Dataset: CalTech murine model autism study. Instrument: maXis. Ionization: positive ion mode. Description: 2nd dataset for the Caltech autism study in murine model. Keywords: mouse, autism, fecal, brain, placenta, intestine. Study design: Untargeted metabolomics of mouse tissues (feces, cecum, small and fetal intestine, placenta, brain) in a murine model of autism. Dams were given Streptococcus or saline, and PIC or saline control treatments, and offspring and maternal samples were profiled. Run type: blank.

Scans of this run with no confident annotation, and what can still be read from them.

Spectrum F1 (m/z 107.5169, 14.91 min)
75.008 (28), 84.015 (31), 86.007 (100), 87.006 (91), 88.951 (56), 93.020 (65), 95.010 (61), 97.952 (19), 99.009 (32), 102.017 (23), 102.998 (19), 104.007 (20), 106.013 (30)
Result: No confident match or formula.

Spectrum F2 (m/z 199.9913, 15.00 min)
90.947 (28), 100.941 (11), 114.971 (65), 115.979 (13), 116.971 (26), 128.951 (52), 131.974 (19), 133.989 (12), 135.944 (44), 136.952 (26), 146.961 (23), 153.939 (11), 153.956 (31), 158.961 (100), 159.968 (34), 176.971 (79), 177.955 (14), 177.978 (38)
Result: Reads as inorganic or metal-containing ion. A better scan would help confirm this. Confidence 0.76.

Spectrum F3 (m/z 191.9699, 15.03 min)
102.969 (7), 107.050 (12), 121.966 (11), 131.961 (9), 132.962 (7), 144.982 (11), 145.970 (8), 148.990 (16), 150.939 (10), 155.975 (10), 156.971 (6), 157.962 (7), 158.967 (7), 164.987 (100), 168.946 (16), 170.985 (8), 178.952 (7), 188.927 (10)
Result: Unassigned.
